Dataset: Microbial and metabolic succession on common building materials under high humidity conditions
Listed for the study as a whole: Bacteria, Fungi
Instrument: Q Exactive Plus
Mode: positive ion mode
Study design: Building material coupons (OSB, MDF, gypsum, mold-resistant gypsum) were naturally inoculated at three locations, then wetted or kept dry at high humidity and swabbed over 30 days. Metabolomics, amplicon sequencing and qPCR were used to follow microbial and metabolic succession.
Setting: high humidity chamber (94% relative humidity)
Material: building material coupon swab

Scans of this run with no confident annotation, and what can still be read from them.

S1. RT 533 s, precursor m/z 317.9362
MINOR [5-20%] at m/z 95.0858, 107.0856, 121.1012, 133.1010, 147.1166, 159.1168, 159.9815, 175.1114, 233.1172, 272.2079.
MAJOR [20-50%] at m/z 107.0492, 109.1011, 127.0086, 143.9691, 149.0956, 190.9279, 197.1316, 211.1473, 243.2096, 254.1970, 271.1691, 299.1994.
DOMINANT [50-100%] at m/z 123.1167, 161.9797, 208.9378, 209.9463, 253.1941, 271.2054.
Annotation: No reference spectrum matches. Formula: undetermined. Small ions: 109.1011 C8H13+, 107.0856 C8H11+, 107.0492 C7H7O+, 95.0858 C7H11+.

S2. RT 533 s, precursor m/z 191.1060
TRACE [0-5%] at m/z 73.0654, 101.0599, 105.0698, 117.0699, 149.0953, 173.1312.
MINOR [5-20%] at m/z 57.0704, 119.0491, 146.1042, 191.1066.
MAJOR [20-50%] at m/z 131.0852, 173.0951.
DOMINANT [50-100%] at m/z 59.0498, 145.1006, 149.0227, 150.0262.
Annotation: Ion formula C12H15O2+; adduct and structure open. Confidence 0.98.
Fragment ions: 57.0704: C4H9+; 59.0498: C3H7O+; 73.0654: C4H9O+; 101.0599: C5H9O2+ (C7H6 lost); 105.0698: C8H9+ (C4H6O2 lost); 117.0699: C9H9+ (C3H6O2 lost); 119.0491: C8H7O+ (C4H8O lost); 131.0852: C10H11+ (C2H4O2 lost); 145.1006: C11H13+ (CH2O2 lost); 149.0953: C10H13O+ (C2H2O lost); 173.0951: C12H13O+ (H2O lost); 191.1066: precursor

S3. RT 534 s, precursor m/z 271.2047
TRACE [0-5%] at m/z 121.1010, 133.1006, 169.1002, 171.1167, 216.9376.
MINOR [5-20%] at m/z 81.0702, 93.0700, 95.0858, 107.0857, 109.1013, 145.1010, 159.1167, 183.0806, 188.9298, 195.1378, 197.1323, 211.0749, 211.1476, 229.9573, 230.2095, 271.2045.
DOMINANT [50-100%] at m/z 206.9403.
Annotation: Ion formula C19H27O+; adduct and structure open. Some main peaks are unassigned, so the spectrum may be mixed.

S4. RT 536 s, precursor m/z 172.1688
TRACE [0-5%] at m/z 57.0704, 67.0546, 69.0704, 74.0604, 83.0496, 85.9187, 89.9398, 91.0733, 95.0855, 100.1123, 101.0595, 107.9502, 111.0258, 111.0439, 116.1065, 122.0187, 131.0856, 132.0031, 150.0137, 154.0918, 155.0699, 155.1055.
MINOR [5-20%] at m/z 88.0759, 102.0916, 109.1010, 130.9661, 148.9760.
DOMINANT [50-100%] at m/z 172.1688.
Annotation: Likely formula C10H21NO ([M+H]+, ion C10H22NO+). Confidence 0.96.
Fragment ions: 57.0704: C4H9+; 67.0546: C5H7+; 69.0704: C5H9+; 74.0604: C3H8NO+ (C7H14 lost); 83.0496: C5H7O+ (C5H15N lost); 88.0759: C4H10NO+ (C6H12 lost); 95.0855: C7H11+ (C3H11NO lost); 100.1123: C6H14N+ (C4H8O lost); 102.0916: C5H12NO+ (C5H10 lost); 109.1010: C8H13+ (C2H9NO lost); 116.1065: C6H14NO+ (C4H8 lost); 172.1688: precursor
Ranked candidates for C10H21NO [M+H]+: 0.19 Decanamide, CCCCCCCCCC(N)=O; 0.08 N,N-Dimethyloctanamide, CCCCCCCC(=O)N(C)C; 0.73 not listed

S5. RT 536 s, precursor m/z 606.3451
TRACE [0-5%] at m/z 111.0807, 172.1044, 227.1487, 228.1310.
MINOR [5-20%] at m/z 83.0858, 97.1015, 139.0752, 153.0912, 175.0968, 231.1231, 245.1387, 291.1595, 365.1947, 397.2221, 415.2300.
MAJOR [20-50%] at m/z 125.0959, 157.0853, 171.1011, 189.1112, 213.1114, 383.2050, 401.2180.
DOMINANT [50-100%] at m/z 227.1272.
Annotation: Tentative composition C29H52NO12+.
Fragment ions: 83.0858: C6H11+; 97.1015: C7H13+; 111.0807: C7H11O+; 125.0959: C8H13O+; 139.0752: C8H11O2+; 153.0912: C9H13O2+; 157.0853: C8H13O3+; 171.1011: C9H15O3+; 175.0968: C8H15O4+; 189.1112: C9H17O4+; 213.1114: C11H17O4+; 227.1272: C12H19O4+; 231.1231: C11H19O5+; 245.1387: C12H21O5+; 291.1595: C17H23O4+; 383.2050: C20H31O7+; 397.2221: C21H33O7+; 401.2180: C20H33O8+; 415.2300: C21H35O8+

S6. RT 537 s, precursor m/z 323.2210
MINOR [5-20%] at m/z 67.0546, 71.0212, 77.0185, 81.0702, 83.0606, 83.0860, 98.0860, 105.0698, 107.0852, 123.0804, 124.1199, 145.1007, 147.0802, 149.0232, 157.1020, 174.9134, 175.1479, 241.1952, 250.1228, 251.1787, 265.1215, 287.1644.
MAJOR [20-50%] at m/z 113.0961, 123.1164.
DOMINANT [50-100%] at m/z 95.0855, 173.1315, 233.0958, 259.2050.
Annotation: Tentative composition C19H31O4+. Confidence 0.65.
Fragment ions: 67.0546: C5H7+; 81.0702: C6H9+; 83.0860: C6H11+; 95.0855: C7H11+; 105.0698: C8H9+; 107.0852: C8H11+; 113.0961: C7H13O+; 123.0804: C8H11O+; 123.1164: C9H15+; 145.1007: C11H13+; 147.0802: C10H11O+; 149.0232: C8H5O3+; 173.1315: C13H17+; 175.1479: C13H19+; 241.1952: C18H25+ (CH6O4 lost); 251.1787: C19H23+ (H8O4 lost); 259.2050: C18H27O+ (CH2O2 + H2O lost)

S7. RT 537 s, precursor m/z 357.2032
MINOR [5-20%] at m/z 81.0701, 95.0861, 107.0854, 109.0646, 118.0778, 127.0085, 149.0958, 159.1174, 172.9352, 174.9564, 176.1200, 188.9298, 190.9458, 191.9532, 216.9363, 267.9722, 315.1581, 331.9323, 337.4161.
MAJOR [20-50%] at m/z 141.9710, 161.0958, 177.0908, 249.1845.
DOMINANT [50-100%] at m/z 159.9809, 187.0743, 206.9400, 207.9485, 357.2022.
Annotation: Tentative composition C20H30NaO4+. A better scan would help confirm this. Some main peaks are unassigned, so the spectrum may be mixed.

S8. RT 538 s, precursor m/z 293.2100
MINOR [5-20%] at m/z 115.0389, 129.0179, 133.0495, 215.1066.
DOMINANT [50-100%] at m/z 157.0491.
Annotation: Ion formula C18H29O3+; adduct and structure open. A better scan would help confirm this. Some main peaks are unassigned, so the spectrum may be mixed.

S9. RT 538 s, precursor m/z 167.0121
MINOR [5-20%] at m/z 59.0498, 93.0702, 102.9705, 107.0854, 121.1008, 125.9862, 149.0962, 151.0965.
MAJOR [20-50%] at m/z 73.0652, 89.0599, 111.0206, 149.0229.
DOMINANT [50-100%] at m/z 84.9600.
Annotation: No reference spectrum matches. Formula: undetermined. Small ions: 59.0498 C3H7O+.

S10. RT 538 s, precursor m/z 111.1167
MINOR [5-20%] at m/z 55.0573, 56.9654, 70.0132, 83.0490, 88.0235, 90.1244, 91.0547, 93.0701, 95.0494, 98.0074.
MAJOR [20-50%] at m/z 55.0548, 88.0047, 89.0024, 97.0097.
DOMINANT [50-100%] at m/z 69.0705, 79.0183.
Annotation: Ion formula C8H15+; adduct and structure open. A better scan would help confirm this.

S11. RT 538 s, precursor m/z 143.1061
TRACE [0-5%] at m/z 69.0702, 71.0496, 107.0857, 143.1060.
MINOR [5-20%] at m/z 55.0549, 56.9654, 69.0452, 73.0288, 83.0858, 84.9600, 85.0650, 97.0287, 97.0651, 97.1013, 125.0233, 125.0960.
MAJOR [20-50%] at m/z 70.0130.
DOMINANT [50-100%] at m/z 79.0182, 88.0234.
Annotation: Likely formula C8H14O2 ([M+H]+, ion C8H15O2+). Some main peaks are unassigned, so the spectrum may be mixed.

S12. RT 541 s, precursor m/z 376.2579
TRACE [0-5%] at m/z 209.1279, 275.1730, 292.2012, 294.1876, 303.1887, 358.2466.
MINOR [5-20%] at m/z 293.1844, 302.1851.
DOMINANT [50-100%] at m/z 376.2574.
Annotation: Likely CC(C)(C)C(=O)Nc1cc(NC(=O)C(C)(C)C)cc(NC(=O)C(C)(C)C)c1 (C21H33N3O3, [M+H]+). Class: Benzene and substituted derivatives. Confidence 0.76.
Fragment ions: 209.1279: C11H17N2O2+; 292.2012: C16H26N3O2+ (piece *Nc1cc(NC(=O)C(C)(C)C)cc(NC(=O)C(C)(C)C)c1); 293.1844: C16H25N2O3+ (C5H9N lost); 302.1851: C17H24N3O2+ (C4H10O lost); 358.2466: C21H32N3O2+ (H2O lost); 376.2574: precursor
Ranked candidates for C21H33N3O3 [M+H]+: 0.76 CC(C)(C)C(=O)Nc1cc(NC(=O)C(C)(C)C)cc(NC(=O)C(C)(C)C)c1; 0.24 not listed

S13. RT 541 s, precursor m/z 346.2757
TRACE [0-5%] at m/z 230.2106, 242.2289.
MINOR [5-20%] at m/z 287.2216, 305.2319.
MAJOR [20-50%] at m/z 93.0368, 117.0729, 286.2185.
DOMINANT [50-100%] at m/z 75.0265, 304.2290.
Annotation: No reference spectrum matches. Candidate ion formulas, none certain: C19H40NO2S+, score 0.30. Mass differences fit C3H6 to 304.2290.

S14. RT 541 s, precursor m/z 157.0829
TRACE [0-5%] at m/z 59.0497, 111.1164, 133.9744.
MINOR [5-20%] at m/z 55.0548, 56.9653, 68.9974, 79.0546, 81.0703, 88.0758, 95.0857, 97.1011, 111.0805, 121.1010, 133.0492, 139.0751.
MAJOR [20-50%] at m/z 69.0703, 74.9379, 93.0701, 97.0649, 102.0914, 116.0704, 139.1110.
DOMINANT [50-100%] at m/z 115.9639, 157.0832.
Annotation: Ion formula C6H14NaO3+; adduct and structure open. Another ion of the same compound would help confirm this. Some main peaks are unassigned, so the spectrum may be mixed.

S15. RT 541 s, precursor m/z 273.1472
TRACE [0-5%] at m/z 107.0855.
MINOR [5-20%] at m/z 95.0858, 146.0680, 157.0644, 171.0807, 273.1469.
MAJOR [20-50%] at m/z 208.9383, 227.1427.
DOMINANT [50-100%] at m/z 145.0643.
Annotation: Tentatively CC1(C(=O)O)CCCC2(C)c3ccccc3C(=O)CC12 (C17H20O3, [M+H]+). Class: Prenol lipids. Confidence 0.52.
Fragment ions: 95.0858: C7H11+; 107.0855: C8H11+; 145.0643: C10H9O+; 157.0644: C11H9O+; 171.0807: C12H11O+; 227.1427: C16H19O+ (CH2O2 lost); 273.1469: precursor
Ranked candidates for C17H20O3 [M+H]+: 0.52 CC1(C(=O)O)CCCC2(C)c3ccccc3C(=O)CC12; 0.07 CC1(C(=O)O)CCCC2(C)c3ccccc3CC(=O)C12; 0.41 not listed
